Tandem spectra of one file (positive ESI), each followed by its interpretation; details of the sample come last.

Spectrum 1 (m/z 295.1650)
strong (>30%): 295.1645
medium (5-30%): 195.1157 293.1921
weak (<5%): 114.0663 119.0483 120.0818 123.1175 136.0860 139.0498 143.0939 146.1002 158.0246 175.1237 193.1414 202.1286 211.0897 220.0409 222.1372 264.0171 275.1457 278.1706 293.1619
Small ions: 139.0498 C6H7N2O2+, 136.0860 C7H10N3+. Elutes at 124 s.

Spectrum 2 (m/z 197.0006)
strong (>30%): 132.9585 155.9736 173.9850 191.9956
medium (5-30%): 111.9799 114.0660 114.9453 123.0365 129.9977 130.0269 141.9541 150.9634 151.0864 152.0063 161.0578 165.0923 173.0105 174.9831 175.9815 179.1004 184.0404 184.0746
Likely inorganic or metal-containing ion. Elutes at 128 s.

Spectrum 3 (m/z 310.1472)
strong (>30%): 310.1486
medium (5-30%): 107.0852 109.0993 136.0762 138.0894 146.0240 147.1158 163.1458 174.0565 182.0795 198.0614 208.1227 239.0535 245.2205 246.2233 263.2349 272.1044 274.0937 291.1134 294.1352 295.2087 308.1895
Small ions: 147.1158 C11H15+, 136.0762 C8H10NO+, 107.0852 C8H11+. Elutes at 129 s.

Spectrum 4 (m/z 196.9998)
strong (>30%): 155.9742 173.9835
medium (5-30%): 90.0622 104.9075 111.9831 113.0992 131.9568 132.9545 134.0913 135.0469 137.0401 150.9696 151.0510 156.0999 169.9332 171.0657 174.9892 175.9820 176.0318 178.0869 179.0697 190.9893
Likely inorganic or metal-containing ion. This scan alone may not settle the call. Elutes at 129 s.

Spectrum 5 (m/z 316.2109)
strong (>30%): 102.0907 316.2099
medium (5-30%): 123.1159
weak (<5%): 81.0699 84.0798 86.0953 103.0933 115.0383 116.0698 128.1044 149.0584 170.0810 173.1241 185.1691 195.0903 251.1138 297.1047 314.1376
Likely formula C16H29NO5 ([M+H]+, ion C16H30NO5+). Elutes at 131 s.
Peaks: 84.0798 = C5H10N+; 102.0907 = C5H12NO+; 123.1159 = C9H15+; 316.2099 = precursor
Candidates for C16H29NO5 [M+H]+, with the chance of each: COC(=O)CCC(=O)OCCN1C(C)(C)CC(O)CC1(C)C (0.11); CC1(C)CC(OC(=O)CCCC(=O)O)CC(C)(C)N1CCO (in silico) (0.03); COC(=O)CCC(=O)OC1CC(C)(C)N(CCO)C(C)(C)C1 (in silico) (0.03); something else (0.83)

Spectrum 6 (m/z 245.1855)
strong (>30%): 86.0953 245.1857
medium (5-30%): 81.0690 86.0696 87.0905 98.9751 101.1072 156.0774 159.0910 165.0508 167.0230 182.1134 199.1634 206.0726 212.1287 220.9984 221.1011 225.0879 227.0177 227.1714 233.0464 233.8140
Likely formula C12H24N2O3 ([M+H]+, ion C12H25N2O3+). Likely class: Carboxylic acids and derivatives. Elutes at 131 s.
Peaks: 81.0690 = C6H9+; 86.0953 = C5H12N+; 87.0905 = C4H11N2+; 101.1072 = C5H13N2+; 245.1857 = precursor
Candidates for C12H24N2O3 [M+H]+, with the chance of each: Leucylleucine, CC(C)CC(N)C(=O)NC(CC(C)C)C(=O)O (0.10); H-Leu-Ile-OH, CCC(C)C(NC(=O)C(N)CC(C)C)C(=O)O (0.05); something else (0.85)

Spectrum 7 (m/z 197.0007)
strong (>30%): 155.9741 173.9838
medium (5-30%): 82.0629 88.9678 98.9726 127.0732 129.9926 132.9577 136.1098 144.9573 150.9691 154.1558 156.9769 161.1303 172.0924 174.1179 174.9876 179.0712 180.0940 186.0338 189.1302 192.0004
Likely inorganic or metal-containing ion. Elutes at 131 s.

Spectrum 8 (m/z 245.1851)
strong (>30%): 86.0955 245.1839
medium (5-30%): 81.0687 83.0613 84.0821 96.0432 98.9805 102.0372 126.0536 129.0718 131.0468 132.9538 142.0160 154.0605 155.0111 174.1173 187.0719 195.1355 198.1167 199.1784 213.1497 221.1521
Likely formula C12H24N2O3 ([M+H]+, ion C12H25N2O3+). Likely class: Carboxylic acids and derivatives. Elutes at 132 s.
Peaks: 81.0687 = C6H9+; 86.0955 = C5H12N+; 96.0432 = C5H6NO+; 245.1839 = precursor
Candidates for C12H24N2O3 [M+H]+, with the chance of each: Leucylleucine, CC(C)CC(N)C(=O)NC(CC(C)C)C(=O)O (0.21); H-Leu-Ile-OH, CCC(C)C(NC(=O)C(N)CC(C)C)C(=O)O (0.05); something else (0.74)

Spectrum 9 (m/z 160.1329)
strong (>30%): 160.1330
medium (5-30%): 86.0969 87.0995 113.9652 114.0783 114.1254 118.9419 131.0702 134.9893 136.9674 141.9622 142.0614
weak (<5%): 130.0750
Ion formula C8H18NO2+; adduct and structure open. Elutes at 132 s.

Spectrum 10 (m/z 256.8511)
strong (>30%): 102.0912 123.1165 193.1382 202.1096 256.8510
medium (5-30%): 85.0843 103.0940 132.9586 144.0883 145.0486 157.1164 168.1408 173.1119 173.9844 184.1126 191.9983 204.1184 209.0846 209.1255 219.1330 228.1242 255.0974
No confident match or formula. Elutes at 132 s.

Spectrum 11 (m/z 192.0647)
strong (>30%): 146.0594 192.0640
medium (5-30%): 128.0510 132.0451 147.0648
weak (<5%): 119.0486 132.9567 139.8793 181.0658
Likely (2-oxo-2,3-dihydro-1H-indol-3-yl)acetic acid, O=C(O)CC1C(O)=Nc2ccccc21 (C10H9NO3, [M+H]+). Likely class: Indoles and derivatives. This scan alone may not settle the call. Elutes at 138 s.
Peaks: 146.0594 = C9H8NO+ loss of CH2O2; 192.0640 = precursor
Candidates for C10H9NO3 [M+H]+, with the chance of each: (2-oxo-2,3-dihydro-1H-indol-3-yl)acetic acid, O=C(O)CC1C(O)=Nc2ccccc21 (0.73); 4-hydroxy-1,2-dihydroquinoline-2-carboxylic acid, O=C(O)C1C=C(O)c2ccccc2N1 (0.03); something else (0.24)

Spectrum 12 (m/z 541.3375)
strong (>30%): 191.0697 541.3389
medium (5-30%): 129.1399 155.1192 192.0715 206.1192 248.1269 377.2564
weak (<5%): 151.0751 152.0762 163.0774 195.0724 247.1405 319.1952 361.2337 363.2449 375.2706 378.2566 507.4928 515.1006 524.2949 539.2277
Likely formula C30H44N4O5 ([M+H]+, ion C30H45N4O5+). This scan alone may not settle the call. Elutes at 138 s.
Peaks: 151.0751 = C9H11O2+; 191.0697 = C11H11O3+; 195.0724 = C4H11N4O5+; 248.1269 = C14H18NO3+; 319.1952 = C13H27N4O5+; 377.2564 = C25H33N2O+; 541.3389 = precursor

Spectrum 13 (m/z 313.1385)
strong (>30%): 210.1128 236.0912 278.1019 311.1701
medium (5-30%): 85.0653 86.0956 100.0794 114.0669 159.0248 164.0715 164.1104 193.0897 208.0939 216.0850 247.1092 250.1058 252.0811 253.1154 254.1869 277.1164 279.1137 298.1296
Mass differences fit H2O + NH3 to 278.1019, 2 H2O to 277.1164. Small ions: 86.0956 C5H12N+, 85.0653 C5H9O+. Candidate ion formulas, none certain: C14H21N2O6+, score 0.16. Elutes at 138 s.

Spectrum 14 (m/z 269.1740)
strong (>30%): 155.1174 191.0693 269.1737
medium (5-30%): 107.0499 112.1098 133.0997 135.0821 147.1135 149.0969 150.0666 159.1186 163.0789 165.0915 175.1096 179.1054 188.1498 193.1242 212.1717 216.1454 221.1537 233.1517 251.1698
Ion formula C15H25O4+; adduct and structure open. This scan alone may not settle the call. Elutes at 139 s.

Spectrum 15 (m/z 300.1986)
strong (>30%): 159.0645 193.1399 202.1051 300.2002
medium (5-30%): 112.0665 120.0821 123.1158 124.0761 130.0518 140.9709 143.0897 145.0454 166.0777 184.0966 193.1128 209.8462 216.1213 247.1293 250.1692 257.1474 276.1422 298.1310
Small ions: 124.0761 C7H10NO+, 123.1158 C9H15+. Elutes at 140 s.

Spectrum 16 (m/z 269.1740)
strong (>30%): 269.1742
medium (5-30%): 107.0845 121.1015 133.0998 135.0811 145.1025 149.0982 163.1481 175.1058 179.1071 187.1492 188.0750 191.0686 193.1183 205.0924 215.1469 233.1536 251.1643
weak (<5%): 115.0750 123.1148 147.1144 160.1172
Ion formula C15H25O4+; adduct and structure open. Elutes at 141 s.

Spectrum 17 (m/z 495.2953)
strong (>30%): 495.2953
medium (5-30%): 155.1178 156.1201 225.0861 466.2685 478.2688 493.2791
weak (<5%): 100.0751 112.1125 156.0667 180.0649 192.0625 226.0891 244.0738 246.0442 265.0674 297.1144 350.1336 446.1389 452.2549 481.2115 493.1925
Ion formula C28H39N4O4+; adduct and structure open. This scan alone may not settle the call. Elutes at 142 s.

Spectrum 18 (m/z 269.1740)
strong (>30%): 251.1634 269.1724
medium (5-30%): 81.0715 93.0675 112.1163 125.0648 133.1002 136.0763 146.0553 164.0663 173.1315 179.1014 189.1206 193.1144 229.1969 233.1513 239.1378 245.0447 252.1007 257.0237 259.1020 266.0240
Mass differences fit H2O to 251.1634. Small ions: 133.1002 C10H13+. Elutes at 142 s.

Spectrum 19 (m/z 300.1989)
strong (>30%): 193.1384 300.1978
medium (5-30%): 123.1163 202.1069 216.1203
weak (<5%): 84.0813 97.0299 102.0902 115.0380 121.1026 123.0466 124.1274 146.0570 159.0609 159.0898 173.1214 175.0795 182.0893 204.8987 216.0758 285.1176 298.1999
Small ions: 123.1163 C9H15+, 84.0813 C5H10N+. Elutes at 146 s.

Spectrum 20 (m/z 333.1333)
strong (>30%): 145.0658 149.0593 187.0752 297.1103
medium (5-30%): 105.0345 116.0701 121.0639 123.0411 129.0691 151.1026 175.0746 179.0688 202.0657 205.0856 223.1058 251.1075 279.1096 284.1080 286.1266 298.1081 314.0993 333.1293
Mass differences fit C6H10O4 to 187.0752. Small ions: 129.0691 C10H9+, 116.0701 C5H10NO2+. Elutes at 147 s.

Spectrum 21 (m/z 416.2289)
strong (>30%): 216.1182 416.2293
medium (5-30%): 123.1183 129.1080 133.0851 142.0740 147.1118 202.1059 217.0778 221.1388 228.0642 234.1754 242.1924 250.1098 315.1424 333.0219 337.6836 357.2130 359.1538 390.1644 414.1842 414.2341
Small ions: 147.1118 C6H15N2O2+. Elutes at 148 s.

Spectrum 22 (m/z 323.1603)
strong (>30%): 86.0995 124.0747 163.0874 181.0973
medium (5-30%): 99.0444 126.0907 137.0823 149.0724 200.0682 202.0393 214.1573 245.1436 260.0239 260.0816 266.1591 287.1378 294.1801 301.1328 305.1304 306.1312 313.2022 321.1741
Best ion formula, uncertain: C16H23N2O5+. Elutes at 148 s.

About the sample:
Organism: Mus musculus
Instrument: maXis
This injection: health: autism spectrum disorder model
Title: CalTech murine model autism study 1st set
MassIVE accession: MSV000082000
